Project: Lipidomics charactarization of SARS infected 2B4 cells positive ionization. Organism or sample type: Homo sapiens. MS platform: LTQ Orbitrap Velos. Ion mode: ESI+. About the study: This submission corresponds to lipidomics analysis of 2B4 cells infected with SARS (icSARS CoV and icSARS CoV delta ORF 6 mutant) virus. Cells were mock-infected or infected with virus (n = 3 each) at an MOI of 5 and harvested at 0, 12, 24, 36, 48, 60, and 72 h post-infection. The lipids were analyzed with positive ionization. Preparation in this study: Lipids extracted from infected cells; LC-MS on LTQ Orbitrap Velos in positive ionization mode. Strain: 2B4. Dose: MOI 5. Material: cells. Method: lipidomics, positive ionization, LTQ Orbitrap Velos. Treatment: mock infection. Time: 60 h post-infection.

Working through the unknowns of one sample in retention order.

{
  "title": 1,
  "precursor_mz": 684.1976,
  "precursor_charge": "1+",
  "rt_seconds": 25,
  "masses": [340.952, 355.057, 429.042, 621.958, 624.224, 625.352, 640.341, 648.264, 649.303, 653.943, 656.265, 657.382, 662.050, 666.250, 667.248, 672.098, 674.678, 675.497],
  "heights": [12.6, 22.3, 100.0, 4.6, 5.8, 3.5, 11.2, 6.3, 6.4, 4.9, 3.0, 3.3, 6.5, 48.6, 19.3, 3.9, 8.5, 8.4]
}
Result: Reads as siloxane background ion. This scan alone may not settle the call. (p = 0.93)

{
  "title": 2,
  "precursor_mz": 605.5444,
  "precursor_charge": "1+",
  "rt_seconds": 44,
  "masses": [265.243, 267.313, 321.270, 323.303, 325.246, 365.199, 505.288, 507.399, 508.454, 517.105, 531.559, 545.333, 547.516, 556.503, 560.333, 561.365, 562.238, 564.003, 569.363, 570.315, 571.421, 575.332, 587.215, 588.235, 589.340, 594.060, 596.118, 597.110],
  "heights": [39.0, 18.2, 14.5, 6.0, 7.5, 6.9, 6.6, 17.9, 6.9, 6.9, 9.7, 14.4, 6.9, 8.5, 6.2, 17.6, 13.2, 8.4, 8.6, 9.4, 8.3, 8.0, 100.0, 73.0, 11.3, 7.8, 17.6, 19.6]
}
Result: Composition C39H73O4+; not identified further. This scan alone may not settle the call. Much of the strong signal is not assigned to this ion.

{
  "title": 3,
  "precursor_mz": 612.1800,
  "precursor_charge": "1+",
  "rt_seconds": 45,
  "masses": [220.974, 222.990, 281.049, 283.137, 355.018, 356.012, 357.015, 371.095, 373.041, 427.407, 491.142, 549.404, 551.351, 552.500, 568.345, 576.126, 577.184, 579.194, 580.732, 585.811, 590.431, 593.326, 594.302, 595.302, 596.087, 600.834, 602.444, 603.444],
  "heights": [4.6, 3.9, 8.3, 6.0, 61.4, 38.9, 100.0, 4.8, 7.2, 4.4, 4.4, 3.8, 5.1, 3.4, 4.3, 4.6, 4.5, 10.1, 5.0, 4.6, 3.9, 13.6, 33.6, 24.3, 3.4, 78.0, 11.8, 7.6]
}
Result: Reads as siloxane background ion. This scan alone may not settle the call. (p = 0.93)

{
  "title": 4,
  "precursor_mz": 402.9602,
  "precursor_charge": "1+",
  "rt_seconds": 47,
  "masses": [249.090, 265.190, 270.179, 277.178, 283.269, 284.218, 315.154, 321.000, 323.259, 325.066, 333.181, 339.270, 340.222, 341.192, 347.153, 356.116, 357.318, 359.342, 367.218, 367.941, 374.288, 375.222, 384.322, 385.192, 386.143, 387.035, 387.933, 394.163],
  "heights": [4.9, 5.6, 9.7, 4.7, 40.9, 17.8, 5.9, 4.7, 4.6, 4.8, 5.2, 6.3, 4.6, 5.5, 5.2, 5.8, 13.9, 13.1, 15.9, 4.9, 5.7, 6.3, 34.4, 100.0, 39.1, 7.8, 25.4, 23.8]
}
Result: Reads as inorganic or metal-containing ion. This scan alone may not settle the call. (p = 0.77)

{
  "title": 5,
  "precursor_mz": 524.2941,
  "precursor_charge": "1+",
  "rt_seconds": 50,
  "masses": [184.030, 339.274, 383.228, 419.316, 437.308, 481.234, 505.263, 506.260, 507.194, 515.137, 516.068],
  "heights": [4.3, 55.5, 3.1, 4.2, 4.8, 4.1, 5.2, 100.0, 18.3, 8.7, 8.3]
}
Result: Probably LPS 18:1, C24H46NO9P, as [M+H]+. This scan alone may not settle the call. (p = 0.90).
Peak formulas, by exact mass: 506.260: C24H43O9P+•

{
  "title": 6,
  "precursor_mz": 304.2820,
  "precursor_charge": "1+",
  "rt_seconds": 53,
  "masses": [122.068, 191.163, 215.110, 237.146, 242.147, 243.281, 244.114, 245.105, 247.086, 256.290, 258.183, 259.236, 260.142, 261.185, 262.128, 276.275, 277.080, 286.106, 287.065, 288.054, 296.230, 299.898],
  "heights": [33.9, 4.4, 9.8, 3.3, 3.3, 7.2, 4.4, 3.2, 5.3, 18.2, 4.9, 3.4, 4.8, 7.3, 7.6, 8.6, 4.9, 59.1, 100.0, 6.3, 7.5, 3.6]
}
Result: Composition C17H38NO3+; not identified further. This scan alone may not settle the call. Much of the strong signal is not assigned to this ion.

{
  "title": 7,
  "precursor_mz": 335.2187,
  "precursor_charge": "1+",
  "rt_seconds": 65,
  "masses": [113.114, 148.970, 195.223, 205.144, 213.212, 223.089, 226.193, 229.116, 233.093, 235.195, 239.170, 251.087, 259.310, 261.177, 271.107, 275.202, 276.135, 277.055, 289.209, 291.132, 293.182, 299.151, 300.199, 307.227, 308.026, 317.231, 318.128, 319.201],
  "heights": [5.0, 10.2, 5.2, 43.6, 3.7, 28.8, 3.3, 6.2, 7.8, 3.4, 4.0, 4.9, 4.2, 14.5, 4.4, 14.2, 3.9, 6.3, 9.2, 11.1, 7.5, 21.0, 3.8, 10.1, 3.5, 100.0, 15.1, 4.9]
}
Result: Composition C20H31O4+; not identified further. This scan alone may not settle the call. Much of the strong signal is not assigned to this ion.

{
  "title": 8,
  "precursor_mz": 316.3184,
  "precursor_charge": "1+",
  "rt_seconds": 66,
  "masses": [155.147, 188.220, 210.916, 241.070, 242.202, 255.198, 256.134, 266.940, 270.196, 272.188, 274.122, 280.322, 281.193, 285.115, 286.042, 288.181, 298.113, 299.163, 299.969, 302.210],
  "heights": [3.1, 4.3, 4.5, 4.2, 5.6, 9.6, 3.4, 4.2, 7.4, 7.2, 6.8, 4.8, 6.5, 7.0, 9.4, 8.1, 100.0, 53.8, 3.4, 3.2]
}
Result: Best ion formula, uncertain: C19H42NO2+. Much of the strong signal is not assigned to this ion.

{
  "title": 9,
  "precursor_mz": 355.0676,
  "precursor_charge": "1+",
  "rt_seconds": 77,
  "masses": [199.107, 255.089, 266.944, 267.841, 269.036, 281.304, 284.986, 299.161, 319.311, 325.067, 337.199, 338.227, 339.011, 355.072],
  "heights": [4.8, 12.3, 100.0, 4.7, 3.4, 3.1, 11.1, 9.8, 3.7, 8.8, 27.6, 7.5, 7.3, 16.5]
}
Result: Reads as siloxane background ion. This scan alone may not settle the call. (p = 0.93)

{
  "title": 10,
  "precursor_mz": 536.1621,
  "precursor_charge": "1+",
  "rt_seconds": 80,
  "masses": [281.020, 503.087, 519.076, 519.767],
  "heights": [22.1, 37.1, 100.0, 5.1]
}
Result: Reads as siloxane background ion. This scan alone may not settle the call. (p = 0.93)

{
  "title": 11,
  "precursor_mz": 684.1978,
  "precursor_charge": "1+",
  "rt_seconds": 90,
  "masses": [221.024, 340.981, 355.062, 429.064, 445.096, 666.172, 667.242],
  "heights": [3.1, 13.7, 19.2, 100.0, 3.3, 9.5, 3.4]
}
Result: Reads as siloxane background ion. This scan alone may not settle the call. (p = 0.93)

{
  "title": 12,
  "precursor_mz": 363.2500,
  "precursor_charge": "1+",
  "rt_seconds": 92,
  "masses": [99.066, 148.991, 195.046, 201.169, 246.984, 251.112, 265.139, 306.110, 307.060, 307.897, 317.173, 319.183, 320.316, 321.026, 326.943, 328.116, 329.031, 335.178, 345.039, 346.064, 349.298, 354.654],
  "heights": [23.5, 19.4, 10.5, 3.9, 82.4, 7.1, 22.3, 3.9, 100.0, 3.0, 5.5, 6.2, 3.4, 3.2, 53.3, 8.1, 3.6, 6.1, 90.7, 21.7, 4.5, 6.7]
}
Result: Best ion formula, uncertain: C22H35O4+. This scan alone may not settle the call. Much of the strong signal is not assigned to this ion.

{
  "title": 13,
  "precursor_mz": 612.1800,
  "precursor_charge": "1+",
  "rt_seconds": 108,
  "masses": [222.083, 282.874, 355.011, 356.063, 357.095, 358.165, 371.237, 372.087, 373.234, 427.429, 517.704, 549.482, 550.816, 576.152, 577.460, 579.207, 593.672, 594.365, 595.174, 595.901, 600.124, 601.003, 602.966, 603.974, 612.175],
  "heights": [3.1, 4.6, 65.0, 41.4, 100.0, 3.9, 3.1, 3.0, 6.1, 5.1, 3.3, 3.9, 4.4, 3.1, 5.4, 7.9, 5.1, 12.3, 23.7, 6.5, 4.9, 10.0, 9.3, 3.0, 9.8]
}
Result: Reads as siloxane background ion. This scan alone may not settle the call. (p = 0.93)

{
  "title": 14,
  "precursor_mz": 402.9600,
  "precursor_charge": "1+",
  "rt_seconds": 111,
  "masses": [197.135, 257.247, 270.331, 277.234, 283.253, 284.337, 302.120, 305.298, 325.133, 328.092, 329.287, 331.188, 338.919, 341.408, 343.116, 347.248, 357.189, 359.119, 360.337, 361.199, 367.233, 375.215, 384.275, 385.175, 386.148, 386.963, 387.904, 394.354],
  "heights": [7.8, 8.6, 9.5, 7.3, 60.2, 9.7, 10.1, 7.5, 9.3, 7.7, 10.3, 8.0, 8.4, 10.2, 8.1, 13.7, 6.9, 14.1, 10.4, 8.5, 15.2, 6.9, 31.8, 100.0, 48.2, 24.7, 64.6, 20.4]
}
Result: Reads as inorganic or metal-containing ion. This scan alone may not settle the call. (p = 0.78)

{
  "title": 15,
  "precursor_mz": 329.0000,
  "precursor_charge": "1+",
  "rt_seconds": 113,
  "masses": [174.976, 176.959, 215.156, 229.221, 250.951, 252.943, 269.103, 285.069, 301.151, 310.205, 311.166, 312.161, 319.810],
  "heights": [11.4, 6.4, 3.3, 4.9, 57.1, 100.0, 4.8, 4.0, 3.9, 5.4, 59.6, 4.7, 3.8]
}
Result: Reads as inorganic or metal-containing ion. This scan alone may not settle the call. (p = 0.78)

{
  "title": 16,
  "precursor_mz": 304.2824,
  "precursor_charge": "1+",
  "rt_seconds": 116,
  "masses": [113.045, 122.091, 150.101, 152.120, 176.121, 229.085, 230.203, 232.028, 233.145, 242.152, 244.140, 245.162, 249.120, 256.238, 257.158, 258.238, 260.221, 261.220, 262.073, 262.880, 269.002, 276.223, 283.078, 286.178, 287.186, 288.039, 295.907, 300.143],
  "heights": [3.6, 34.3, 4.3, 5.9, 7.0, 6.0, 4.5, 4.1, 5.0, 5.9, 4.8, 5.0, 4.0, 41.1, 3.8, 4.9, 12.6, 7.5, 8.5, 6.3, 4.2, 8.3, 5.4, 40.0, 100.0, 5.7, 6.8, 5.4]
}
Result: Composition C17H38NO3+; not identified further. This scan alone may not settle the call. Much of the strong signal is not assigned to this ion.

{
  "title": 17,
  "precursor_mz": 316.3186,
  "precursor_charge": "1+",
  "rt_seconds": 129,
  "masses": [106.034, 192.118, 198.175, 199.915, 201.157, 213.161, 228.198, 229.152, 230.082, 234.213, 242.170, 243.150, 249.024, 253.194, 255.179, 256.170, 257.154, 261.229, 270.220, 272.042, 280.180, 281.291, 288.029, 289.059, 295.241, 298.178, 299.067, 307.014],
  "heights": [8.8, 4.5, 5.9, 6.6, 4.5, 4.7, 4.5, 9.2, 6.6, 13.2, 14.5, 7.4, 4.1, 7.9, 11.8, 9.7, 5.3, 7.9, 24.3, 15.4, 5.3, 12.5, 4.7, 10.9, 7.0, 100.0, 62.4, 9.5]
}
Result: Best ion formula, uncertain: C19H42NO2+. Much of the strong signal is not assigned to this ion.

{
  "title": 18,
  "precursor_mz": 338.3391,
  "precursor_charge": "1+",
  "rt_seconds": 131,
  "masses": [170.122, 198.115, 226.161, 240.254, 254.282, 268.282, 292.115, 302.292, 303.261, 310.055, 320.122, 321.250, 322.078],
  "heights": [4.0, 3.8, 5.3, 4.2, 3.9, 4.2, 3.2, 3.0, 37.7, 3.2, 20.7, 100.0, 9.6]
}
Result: Composition C22H44NO+; not identified further. This scan alone may not settle the call. Much of the strong signal is not assigned to this ion.

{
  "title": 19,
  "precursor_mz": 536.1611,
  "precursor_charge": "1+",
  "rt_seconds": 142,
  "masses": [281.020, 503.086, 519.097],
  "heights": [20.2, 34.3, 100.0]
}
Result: Reads as siloxane background ion. This scan alone may not settle the call. (p = 0.93)
